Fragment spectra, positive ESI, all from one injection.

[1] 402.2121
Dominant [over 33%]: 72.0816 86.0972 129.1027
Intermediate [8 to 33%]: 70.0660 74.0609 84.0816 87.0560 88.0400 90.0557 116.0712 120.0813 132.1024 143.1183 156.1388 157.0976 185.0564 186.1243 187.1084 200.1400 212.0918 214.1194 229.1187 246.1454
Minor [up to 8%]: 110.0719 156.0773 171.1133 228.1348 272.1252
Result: Small ions: 156.0773 C6H10N3O2+, 120.0813 C8H10N+, 116.0712 C5H10NO2+, 110.0719 C5H8N3+, 90.0557 C3H8NO2+, 88.0400 C3H6NO2+, 87.0560 C3H7N2O+, 86.0972 C5H12N+, 84.0816 C5H10N+, 74.0609 C3H8NO+, 72.0816 C4H10N+, 70.0660 C4H8N+. Possible markers: 86.0972 (leucine or isoleucine immonium), 84.0816 (lysine or pipecolate immonium), 70.0660 (proline immonium). Formula: undetermined. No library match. Retention 9.7 min.

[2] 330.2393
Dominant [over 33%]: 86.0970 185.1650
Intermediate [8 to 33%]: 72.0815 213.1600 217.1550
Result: Likely formula C16H31N3O4 ([M+H]+, ion C16H32N3O4+). Retention 9.7 min.
Structure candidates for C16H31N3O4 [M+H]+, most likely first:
  Leu-Val-Val, CC(C)CC(N)C(=O)NC(C(=O)NC(C(=O)O)C(C)C)C(C)C: 0.11
  Ile-Val-Val, CCC(C)C(N)C(=O)NC(C(=O)NC(C(=O)O)C(C)C)C(C)C: 0.05
  Val-Ile-Val, CCC(C)C(NC(=O)C(N)C(C)C)C(=O)NC(C(=O)O)C(C)C: 0.05
  Val-Leu-Val, CC(C)CC(NC(=O)C(N)C(C)C)C(=O)NC(C(=O)O)C(C)C: 0.03
  not listed: 0.76
Annotated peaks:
  72.0815 C4H10N+
  86.0970 C5H12N+
  185.1650 C10H21N2O+
  213.1600 C11H21N2O2+
  217.1550 C10H21N2O3+

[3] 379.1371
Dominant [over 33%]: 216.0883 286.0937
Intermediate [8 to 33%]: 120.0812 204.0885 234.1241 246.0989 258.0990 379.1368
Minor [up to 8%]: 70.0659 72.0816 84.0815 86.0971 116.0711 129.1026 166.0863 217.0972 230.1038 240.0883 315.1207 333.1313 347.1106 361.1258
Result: Likely formula C15H18N6O6 ([M+H]+, ion C15H19N6O6+). Retention 9.7 min.
Structure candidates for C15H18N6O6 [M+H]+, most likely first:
  COC(=O)NC(C(=O)O)C(O)Cc1c(C)nc2n(C)c3nc[nH]c3c(=O)n12 (in silico): 0.22
  not listed: 0.78
Annotated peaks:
  70.0659 C4H8N+
  72.0816 C4H10N+
  86.0971 C5H12N+
  116.0711 C5H10NO2+
  120.0812 C8H10N+
  129.1026 C6H13N2O+
  166.0863 C9H12NO2+
  234.1241 C12H16N3O2+
  286.0937 C10H14N4O6+•
  315.1207 C14H15N6O3+ (loss of CH2O2 + H2O)
  333.1313 C14H17N6O4+ (loss of CH2O2)
  347.1106 C14H15N6O5+ (loss of CH4O)
  379.1368 C15H19N6O6+ precursor

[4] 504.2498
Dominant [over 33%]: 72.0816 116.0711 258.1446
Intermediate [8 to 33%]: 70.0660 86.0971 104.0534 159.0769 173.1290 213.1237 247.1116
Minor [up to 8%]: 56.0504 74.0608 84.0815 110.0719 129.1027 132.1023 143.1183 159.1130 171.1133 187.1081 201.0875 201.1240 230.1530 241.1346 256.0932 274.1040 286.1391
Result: Likely formula C21H37N5O7S ([M+H]+, ion C21H38N5O7S+). Retention 9.7 min.
Annotated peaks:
  56.0504 C3H6N+
  70.0660 C4H8N+
  72.0816 C4H10N+
  74.0608 C3H8NO+
  84.0815 C5H10N+
  86.0971 C5H12N+
  104.0534 C4H10NS+
  116.0711 C5H10NO2+
  129.1027 C6H13N2O+
  143.1183 C7H15N2O+
  159.0769 C6H11N2O3+
  171.1133 C8H15N2O2+
  173.1290 C8H17N2O2+
  187.1081 C8H15N2O3+
  201.1240 C9H17N2O3+
  213.1237 C10H17N2O3+
  258.1446 C17H22S+•
  274.1040 C10H16N3O6+

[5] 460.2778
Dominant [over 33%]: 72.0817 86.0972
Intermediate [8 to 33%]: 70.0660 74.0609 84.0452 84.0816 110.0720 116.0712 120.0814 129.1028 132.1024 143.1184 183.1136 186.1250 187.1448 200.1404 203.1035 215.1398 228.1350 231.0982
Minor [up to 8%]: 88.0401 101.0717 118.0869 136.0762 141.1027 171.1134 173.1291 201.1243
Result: Tentative composition C20H38N5O7+. This ion alone may not settle the call. Retention 9.8 min.
Annotated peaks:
  70.0660 C4H8N+
  72.0817 C4H10N+
  74.0609 C3H8NO+
  84.0452 C4H6NO+
  84.0816 C5H10N+
  86.0972 C5H12N+
  88.0401 C3H6NO2+
  101.0717 C4H9N2O+
  110.0720 C5H8N3+
  116.0712 C5H10NO2+
  118.0869 C5H12NO2+
  120.0814 C8H10N+
  129.1028 C6H13N2O+
  132.1024 C6H14NO2+
  136.0762 C8H10NO+
  141.1027 C7H13N2O+
  143.1184 C7H15N2O+
  171.1134 C8H15N2O2+
  173.1291 C8H17N2O2+
  183.1136 C9H15N2O2+
  186.1250 C8H16N3O2+
  187.1448 C9H19N2O2+
  200.1404 C9H18N3O2+
  201.1243 C9H17N2O3+
  203.1035 C8H15N2O4+
  215.1398 C10H19N2O3+
  228.1350 C10H18N3O3+
  231.0982 C9H15N2O5+

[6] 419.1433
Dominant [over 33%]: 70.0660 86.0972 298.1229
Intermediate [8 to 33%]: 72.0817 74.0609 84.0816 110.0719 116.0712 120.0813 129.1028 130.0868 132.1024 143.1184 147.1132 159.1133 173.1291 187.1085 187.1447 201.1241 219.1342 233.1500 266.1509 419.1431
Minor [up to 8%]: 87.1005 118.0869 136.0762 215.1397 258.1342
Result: Small ions: 147.1132 C6H15N2O2+, 130.0868 C6H12NO2+, 129.1028 C6H13N2O+, 120.0813 C8H10N+, 118.0869 C5H12NO2+, 116.0712 C5H10NO2+, 110.0719 C5H8N3+, 86.0972 C5H12N+, 84.0816 C5H10N+, 74.0609 C3H8NO+, 72.0817 C4H10N+, 70.0660 C4H8N+. Possible markers: 86.0972 (leucine or isoleucine immonium), 84.0816 (lysine or pipecolate immonium), 70.0660 (proline immonium). Formula: undetermined. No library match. Retention 9.8 min.

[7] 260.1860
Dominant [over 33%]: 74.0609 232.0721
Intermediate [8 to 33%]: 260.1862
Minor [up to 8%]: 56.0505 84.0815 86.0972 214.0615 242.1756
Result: Tentative composition C13H26NO4+. Retention 9.8 min.
Annotated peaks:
  56.0505 C3H6N+
  74.0609 C3H8NO+
  84.0815 C5H10N+
  242.1756 C13H24NO3+ (loss of H2O)
  260.1862 C13H26NO4+ precursor

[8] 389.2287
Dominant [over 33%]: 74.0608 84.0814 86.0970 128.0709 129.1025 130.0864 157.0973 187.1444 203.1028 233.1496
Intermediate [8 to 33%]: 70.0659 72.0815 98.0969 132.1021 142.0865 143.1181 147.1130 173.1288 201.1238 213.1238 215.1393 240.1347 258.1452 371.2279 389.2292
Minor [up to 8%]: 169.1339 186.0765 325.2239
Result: Tentative composition C18H33N2O7+. A better scan would help confirm this. Retention 9.8 min.
Annotated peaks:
  70.0659 C4H8N+
  72.0815 C4H10N+
  74.0608 C3H8NO+
  84.0814 C5H10N+
  86.0970 C5H12N+
  98.0969 C6H12N+
  128.0709 C6H10NO2+
  129.1025 C6H13N2O+
  130.0864 C6H12NO2+
  132.1021 C6H14NO2+
  142.0865 C7H12NO2+
  143.1181 C7H15N2O+
  147.1130 C6H15N2O2+
  157.0973 C7H13N2O2+
  169.1339 C9H17N2O+
  173.1288 C8H17N2O2+
  186.0765 C8H12NO4+
  187.1444 C9H19N2O2+
  201.1238 C9H17N2O3+
  203.1028 C8H15N2O4+
  213.1238 C10H17N2O3+
  215.1393 C10H19N2O3+
  389.2292 C18H33N2O7+ precursor

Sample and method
Species: Mus musculus
Mass spectrometer: Q-Exactive
Study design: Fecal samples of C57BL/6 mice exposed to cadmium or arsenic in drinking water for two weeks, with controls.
Material: feces
Strain: C57BL/6
Method: nanoLC Q-Exactive positive DDA
Medium: drinking water
Time: 2 weeks exposure
Data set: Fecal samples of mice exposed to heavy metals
